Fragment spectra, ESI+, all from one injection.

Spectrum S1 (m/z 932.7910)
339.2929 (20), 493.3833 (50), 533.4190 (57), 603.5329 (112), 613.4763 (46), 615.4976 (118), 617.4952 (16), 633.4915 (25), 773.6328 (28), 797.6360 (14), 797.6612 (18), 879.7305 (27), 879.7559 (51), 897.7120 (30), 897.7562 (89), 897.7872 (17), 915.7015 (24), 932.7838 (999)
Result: Tentative composition C57H106NO8+. Estimated probability 0.63. It comes off at 8.9 min.
Peaks:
- 339.2929 C24H37N+•
- 493.3833 C37H49+
- 533.4190 C33H57O5+
- 603.5329 C39H71O4+
- 615.4976 C39H67O5+
- 617.4952 C35H69O8+
- 773.6328 C48H85O7+
- 879.7559 C53H101NO8+•
- 897.7562 C57H101O7+ (loss of H2O + NH3)
- 932.7838 C57H106NO8+ (precursor)

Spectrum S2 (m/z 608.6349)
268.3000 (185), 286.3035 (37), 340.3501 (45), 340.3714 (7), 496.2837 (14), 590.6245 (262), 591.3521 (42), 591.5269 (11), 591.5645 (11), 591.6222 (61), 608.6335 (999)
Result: Neutral losses: H2O to 590.6245. Candidate ion formulas, none certain: C40H82NO2+ (score 0.94, explains 46%). Top candidate: [M+H]+ of C40H81NO2. Under C40H82NO2+: fragment formulas: 590.6245 C40H80NO+, 268.3000 C18H38N+. It comes off at 9.0 min.

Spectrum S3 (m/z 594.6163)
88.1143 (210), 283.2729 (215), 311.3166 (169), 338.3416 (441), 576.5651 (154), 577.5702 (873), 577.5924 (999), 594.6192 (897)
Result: Tentative composition C39H80NO2+. Estimated probability 0.72. It comes off at 9.0 min.
Peaks:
- 338.3416 C22H44NO+
- 577.5924 C39H77O2+ (loss of NH3)
- 594.6192 C39H80NO2+ (precursor)

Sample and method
Method: positive mode QTOF
Run type: pooled QC
Title: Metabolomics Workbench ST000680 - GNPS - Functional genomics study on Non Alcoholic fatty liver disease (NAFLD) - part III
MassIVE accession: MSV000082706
